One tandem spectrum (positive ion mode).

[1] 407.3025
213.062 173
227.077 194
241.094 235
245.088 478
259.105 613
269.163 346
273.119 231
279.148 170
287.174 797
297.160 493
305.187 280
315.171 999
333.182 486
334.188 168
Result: No annotation. tR 5.4 min.

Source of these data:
Sample origin: Paenibacillus
Acquired on: impact HD
Run details: time: 48 h; medium: BHI; material: bacterial culture extract
Study: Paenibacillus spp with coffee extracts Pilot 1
